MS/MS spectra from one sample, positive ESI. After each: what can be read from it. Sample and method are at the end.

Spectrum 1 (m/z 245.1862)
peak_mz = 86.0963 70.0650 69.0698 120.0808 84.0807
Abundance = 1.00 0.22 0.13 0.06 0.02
annotation = [C5H12N+ (C7H13NO3 lost)] [C4H8N+ (C8H17NO3 lost)] [C5H9+ (C7H16N2O3 lost)] [C8H10N+ (C4H15NO3 lost)] -
Identity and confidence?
Tentatively H-Leu-Ile-OH, CCC(C)C(NC(=O)C(N)CC(C)C)C(=O)O or a related isomer (C12H24N2O3, [M+H]+). RT = 168 s

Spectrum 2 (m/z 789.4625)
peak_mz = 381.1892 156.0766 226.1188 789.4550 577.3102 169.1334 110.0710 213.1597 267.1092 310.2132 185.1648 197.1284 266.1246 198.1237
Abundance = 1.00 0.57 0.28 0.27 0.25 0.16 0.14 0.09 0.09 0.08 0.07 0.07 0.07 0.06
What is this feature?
Small ions: 169.1334 C9H17N2O+, 156.0766 C6H10N3O2+, 110.0710 C5H8N3+. RT = 171 s

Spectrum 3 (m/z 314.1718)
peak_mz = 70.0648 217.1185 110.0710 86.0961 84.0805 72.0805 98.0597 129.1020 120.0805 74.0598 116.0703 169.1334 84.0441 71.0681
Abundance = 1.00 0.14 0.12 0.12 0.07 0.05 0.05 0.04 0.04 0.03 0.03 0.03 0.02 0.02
annotation = [C4H8N+] [C9H17N2O4+ (C5H7NO lost)] [C5H8N3+] [C5H12N+] [C5H10N+] [C4H10N+] [C5H8NO+] [C6H13N2O+ (C8H11NO4 lost)] - - - - - -
Identity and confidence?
Best ion formula, uncertain: C14H24N3O5+. RT = 163 s

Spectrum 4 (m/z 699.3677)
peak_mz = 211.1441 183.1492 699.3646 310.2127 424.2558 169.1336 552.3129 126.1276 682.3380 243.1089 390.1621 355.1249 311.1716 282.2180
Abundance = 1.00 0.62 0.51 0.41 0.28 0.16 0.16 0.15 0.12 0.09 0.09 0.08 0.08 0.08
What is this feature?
Ranked ion formulas (unconfirmed): C29H55N4O15+ (100% of fragment height); C30H59N4O10S2+ (100% of fragment height); C30H51N8O11+ (100% of fragment height). Small ions: 169.1336 C9H17N2O+, 126.1276 C8H16N+. RT = 168 s

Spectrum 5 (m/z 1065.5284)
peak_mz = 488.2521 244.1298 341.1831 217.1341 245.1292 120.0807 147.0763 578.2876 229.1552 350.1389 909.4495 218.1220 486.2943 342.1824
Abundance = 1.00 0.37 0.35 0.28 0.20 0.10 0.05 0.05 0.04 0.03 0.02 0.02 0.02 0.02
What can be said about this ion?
Small ions: 147.0763 C5H11N2O3+, 120.0807 C8H10N+. RT = 168 s

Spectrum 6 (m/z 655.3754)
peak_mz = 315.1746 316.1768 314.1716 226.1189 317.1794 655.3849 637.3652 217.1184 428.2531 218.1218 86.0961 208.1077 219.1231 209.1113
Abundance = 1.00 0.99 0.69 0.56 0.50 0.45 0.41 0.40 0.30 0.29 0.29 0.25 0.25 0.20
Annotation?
Ranked ion formulas (unconfirmed): C32H55N4O8S+ (100% of fragment height). Neutral losses: H2O to 637.3652. Small ions: 86.0961 C5H12N+. Possible markers: 86.0961 (leucine or isoleucine immonium). RT = 169 s

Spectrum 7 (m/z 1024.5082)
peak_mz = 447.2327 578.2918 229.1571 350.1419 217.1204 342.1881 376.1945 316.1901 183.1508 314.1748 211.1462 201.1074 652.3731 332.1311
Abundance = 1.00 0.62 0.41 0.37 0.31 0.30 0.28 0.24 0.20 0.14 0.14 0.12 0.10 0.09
annotation = - - [C14H19N3+•] - [C10H13N6+] - [C13H26N7O6+] [C19H26NO3+] - [C19H24NO3+] - - - -
What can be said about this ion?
Best ion formula, uncertain: C48H70N11O14+. This ion alone may not settle the call. RT = 167 s

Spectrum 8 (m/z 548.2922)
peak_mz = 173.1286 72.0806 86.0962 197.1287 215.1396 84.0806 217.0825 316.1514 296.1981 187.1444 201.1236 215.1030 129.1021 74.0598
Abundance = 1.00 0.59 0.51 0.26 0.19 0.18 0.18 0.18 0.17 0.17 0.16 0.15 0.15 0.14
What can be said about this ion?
Small ions: 173.1286 C8H17N2O2+, 129.1021 C6H13N2O+, 86.0962 C5H12N+, 84.0806 C5H10N+, 74.0598 C3H8NO+, 72.0806 C4H10N+. Possible markers: 86.0962 (leucine or isoleucine immonium), 84.0806 (lysine or pipecolate immonium). RT = 161 s

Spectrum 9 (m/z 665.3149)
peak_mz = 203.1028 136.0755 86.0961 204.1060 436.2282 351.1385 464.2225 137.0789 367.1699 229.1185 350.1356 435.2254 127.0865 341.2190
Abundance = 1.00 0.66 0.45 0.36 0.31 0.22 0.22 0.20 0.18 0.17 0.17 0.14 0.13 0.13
annotation = [C8H15N2O4+] [C8H10NO+] [C5H12N+] - [C18H34N3O9+] - - - - [C10H17N2O4+] [C16H20N3O6+] - [C6H11N2O+] [C16H29N4O4+]
Best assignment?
C30H45N6O11+; most likely C30H44N6O11 as [M+H]+. No structure assigned. Class: Polypeptides. A better scan would help confirm this. RT = 161 s.
Structure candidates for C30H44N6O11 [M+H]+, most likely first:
CC(C)CC(N)C(=O)NC(CC(=O)O)C(=O)NC(C)C(=O)NC(Cc1ccc(O)cc1)C(=O)N1CCCC1C(=O)NC(CO)C(=O)O (in silico): 14%
not listed: 86%

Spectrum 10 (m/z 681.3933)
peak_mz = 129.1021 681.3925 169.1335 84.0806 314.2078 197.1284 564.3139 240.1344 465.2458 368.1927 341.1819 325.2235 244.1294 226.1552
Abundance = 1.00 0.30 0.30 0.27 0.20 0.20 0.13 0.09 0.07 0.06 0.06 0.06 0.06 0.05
annotation = [C6H13N2O+] [C31H53N8O9+ precursor] [C9H17N2O+] [C5H10N+] - [C10H17N2O2+] [C26H42N7O7+ (C5H11NO2 lost)] [C11H18N3O3+] [C21H33N6O6+] - - [C16H29N4O3+] [C10H18N3O4+] [C11H20N3O2+]
What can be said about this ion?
Best ion formula, uncertain: C31H53N8O9+. RT = 167 s

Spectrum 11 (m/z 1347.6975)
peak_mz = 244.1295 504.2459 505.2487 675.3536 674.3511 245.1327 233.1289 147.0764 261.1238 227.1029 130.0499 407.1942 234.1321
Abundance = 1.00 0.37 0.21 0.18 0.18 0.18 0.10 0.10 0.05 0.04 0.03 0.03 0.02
annotation = - - - - - - [C13H17N2O2+] [C5H11N2O3+] [C14H17N2O3+] - - - -
Best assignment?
Best ion formula, uncertain: C64H95N14O18+. RT = 172 s.
Structure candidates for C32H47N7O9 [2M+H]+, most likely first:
CC(N)C(=O)NC(C(=O)N1CCCC1C(=O)NC(Cc1ccc(O)cc1)C(=O)N1CCCC1C(=O)NC(CCC(N)=O)C(=O)O)C(C)C: 30%
CCC(C)C(NC(=O)CN)C(=O)N1CCCC1C(=O)NC(Cc1ccc(O)cc1)C(=O)N1CCCC1C(=O)NC(CCC(N)=O)C(=O)O (in silico): 6%
not listed: 64%

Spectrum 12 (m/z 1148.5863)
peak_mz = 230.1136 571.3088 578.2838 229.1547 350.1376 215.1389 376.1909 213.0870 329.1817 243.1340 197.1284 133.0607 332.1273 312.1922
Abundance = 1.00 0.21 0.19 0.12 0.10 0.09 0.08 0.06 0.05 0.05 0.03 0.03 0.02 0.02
annotation = - - - [C11H21N2O3+] - [C10H19N2O3+] - - - - - - - -
What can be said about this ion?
Best ion formula, uncertain: C49H86N11O18S+. RT = 166 s

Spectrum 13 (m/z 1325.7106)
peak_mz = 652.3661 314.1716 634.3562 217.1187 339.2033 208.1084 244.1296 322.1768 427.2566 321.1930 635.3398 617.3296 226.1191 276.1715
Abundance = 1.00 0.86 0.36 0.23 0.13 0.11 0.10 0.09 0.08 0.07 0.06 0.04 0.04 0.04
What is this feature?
The ion is C60H98N14NaO18+. This ion alone may not settle the call. Much of the strong signal is not assigned to this ion. RT = 171 s

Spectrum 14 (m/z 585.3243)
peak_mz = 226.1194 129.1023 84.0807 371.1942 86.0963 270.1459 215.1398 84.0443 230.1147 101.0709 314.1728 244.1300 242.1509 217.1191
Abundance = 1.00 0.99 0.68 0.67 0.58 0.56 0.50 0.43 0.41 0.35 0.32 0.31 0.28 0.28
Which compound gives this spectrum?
Small ions: 129.1023 C6H13N2O+, 101.0709 C4H9N2O+, 86.0963 C5H12N+, 84.0807 C5H10N+, 84.0443 C4H6NO+. Possible markers: 86.0963 (leucine or isoleucine immonium), 84.0807 (lysine or pipecolate immonium), 84.0443 (glutamate or glutamine fragment). RT = 164 s

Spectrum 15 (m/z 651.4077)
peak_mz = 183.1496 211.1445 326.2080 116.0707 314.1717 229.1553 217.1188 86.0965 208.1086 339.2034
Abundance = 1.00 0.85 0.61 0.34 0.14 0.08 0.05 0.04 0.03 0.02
annotation = [C10H19N2O+] [C11H19N2O2+] [C16H28N3O4+] [C5H10NO2+] [C14H24N3O5+] [C11H21N2O3+] - [C5H12N+] - -
What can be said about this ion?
Best ion formula, uncertain: C32H55N6O8+. This ion alone may not settle the call. RT = 173 s

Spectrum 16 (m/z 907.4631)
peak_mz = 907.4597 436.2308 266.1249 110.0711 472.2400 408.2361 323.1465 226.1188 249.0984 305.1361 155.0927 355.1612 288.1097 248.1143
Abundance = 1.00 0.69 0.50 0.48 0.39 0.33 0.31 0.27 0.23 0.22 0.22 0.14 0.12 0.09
annotation = [C39H63N12O13+ precursor] [C19H30N7O5+] [C11H16N5O3+] [C5H8N3+] - [C18H30N7O4+] - [C10H16N3O3+] [C11H13N4O3+] [C13H17N6O3+] [C6H11N4O+] - [C13H14N5O3+] [C11H14N5O2+]
What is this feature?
C39H63N12O13+; most likely C39H62N12O13 as [M+H]+. No structure assigned. RT = 172 s.
Structure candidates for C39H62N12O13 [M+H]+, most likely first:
CC(C)CC(NC(=O)CNC(=O)C(CCC(N)=O)NC(=O)C(N)Cc1cnc[nH]1)C(=O)N1CCCC1C(=O)NC(CCC(N)=O)C(=O)NC(CCC(=O)O)C(=O)NC(C(=O)O)C(C)C: 11%
not listed: 89%

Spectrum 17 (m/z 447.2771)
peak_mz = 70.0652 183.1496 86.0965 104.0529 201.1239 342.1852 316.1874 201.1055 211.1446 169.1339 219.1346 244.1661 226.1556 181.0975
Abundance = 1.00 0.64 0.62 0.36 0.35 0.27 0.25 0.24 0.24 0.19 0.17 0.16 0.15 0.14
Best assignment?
Small ions: 169.1339 C9H17N2O+, 86.0965 C5H12N+, 70.0652 C4H8N+. Possible markers: 86.0965 (leucine or isoleucine immonium), 70.0652 (proline immonium). RT = 166 s

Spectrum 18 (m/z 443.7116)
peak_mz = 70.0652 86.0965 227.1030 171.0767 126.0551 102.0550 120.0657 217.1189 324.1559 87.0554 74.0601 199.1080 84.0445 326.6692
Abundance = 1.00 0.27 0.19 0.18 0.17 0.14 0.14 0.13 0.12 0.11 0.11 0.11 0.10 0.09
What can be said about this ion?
Small ions: 171.0767 C7H11N2O3+, 126.0551 C6H8NO2+, 120.0657 C4H10NO3+, 102.0550 C4H8NO2+, 87.0554 C3H7N2O+, 86.0965 C5H12N+, 84.0445 C4H6NO+, 74.0601 C3H8NO+, 70.0652 C4H8N+. Possible markers: 86.0965 (leucine or isoleucine immonium), 70.0652 (proline immonium). RT = 173 s

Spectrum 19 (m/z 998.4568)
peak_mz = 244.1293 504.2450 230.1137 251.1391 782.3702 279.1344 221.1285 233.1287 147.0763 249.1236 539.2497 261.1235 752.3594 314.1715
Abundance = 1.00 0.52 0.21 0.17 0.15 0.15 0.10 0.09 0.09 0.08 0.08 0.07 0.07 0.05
annotation = - - - - - - - - [C5H11N2O3+] - - - - -
What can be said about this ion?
Best ion formula, uncertain: C40H72N9O16S2+. This ion alone may not settle the call. RT = 164 s

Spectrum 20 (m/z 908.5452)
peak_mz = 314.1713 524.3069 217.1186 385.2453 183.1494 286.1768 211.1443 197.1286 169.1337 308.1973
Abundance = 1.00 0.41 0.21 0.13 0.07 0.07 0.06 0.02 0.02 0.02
annotation = - - - - [C10H19N2O+] - [C11H19N2O2+] - - -
Best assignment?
Best ion formula, uncertain: C38H74N11O14+. This ion alone may not settle the call. RT = 167 s

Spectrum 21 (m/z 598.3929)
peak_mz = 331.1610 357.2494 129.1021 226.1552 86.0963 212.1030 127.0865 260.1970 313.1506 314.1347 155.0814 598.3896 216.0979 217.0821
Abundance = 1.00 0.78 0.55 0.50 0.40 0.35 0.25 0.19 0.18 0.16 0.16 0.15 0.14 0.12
annotation = [C13H23N4O6+] [C17H33N4O4+] [C6H13N2O+] [C11H20N3O2+] [C5H12N+] [C9H14N3O3+] [C6H11N2O+] [C12H26N3O3+] [C13H21N4O5+] - [C7H11N2O2+] [C28H52N7O7+ precursor] [C8H14N3O4+] [C8H13N2O5+]
What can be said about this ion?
C28H52N7O7+; most likely C28H51N7O7 as [M+H]+. No structure assigned. RT = 171 s

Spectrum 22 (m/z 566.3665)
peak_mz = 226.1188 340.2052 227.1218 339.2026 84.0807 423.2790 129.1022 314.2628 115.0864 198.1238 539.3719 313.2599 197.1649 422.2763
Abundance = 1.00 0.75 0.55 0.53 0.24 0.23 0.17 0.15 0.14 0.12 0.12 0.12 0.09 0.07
annotation = [C10H16N3O3+] - - [C16H27N4O4+] [C5H10N+] - [C6H13N2O+] - [C5H11N2O+] [C9H16N3O2+] - [C16H33N4O2+] [C11H21N2O+] [C21H36N5O4+ (C6H12N2O2 lost)]
Identity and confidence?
Best ion formula, uncertain: C27H48N7O6+. RT = 162 s

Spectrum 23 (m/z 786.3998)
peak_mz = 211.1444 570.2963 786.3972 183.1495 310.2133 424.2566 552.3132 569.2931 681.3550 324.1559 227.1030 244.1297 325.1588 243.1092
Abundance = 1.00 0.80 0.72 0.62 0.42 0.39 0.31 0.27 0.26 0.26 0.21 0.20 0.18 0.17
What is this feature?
Unknown. RT = 162 s

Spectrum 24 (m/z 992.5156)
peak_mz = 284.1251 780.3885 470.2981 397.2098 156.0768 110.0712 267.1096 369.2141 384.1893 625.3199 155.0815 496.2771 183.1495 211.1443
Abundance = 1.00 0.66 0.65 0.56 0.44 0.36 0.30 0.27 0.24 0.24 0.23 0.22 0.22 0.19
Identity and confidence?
Small ions: 156.0768 C6H10N3O2+, 155.0815 C7H11N2O2+, 110.0712 C5H8N3+. Possible markers: 110.0712 (histidine immonium). RT = 170 s

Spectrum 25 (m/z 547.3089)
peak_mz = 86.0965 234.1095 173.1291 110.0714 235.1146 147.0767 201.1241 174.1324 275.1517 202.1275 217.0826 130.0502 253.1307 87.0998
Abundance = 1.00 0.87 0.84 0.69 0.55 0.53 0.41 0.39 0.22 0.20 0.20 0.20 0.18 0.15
annotation = [C5H12N+] - [C8H17N2O2+] [C5H8N3+] [C6H15N6O4+] [C5H11N2O3+] [C9H17N2O3+] - [C16H21NO3+•] - - [C5H8NO3+] [C13H19NO4+•] -
What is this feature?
C23H43N6O9+; most likely C23H42N6O9 as [M+H]+. No structure assigned. A better scan would help confirm this. RT = 171 s

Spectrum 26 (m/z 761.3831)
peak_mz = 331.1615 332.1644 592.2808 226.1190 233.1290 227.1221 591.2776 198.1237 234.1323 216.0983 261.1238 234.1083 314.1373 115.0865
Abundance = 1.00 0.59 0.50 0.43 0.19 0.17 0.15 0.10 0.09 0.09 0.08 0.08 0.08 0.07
annotation = - [C22H22NO2+] [C22H40N8O11+•] [C10H16N3O3+] [C13H17N2O2+] - - [C9H16N3O2+] - - [C14H17N2O3+] [C8H16N3O5+] - [C5H11N2O+]
Which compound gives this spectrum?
C35H53N8O11+; most likely C35H52N8O11 as [M+H]+. No structure assigned. A better scan would help confirm this. RT = 167 s

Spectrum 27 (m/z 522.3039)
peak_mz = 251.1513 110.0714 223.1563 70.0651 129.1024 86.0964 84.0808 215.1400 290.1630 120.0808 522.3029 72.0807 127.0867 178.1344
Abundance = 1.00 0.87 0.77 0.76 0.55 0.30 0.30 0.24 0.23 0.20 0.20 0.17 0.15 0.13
annotation = [C14H21NO3+•] [C5H8N3+] - [C4H8N+] [C6H13N2O+] [C5H12N+] [C5H10N+] - [C16H22N2O3+•] [C8H10N+] [C24H40N7O6+ precursor] [C4H10N+] [C6H11N2O+] [C10H16N3+]
Annotation?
Best ion formula, uncertain: C24H40N7O6+. RT = 164 s

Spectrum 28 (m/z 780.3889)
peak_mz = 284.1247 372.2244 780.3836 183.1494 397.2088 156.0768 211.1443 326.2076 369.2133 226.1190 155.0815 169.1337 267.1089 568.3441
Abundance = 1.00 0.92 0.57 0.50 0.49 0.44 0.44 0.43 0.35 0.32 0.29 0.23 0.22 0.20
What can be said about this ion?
Small ions: 169.1337 C9H17N2O+, 156.0768 C6H10N3O2+, 155.0815 C7H11N2O2+. RT = 170 s

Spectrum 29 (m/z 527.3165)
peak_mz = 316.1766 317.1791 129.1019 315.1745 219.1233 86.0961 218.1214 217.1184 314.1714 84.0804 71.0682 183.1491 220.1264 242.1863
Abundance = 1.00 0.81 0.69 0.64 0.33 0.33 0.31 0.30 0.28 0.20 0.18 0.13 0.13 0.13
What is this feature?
Small ions: 86.0961 C5H12N+, 84.0804 C5H10N+. Possible markers: 86.0961 (leucine or isoleucine immonium), 84.0804 (lysine or pipecolate immonium). RT = 164 s

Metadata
Species: Escherichia coli
Acquired on: Orbitrap ID-X
Preparation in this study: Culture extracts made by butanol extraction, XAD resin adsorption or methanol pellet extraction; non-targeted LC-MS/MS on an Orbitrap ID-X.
Extract: XAD resin
Medium: LB
Method: Orbitrap ID-X LC-MS/MS
Data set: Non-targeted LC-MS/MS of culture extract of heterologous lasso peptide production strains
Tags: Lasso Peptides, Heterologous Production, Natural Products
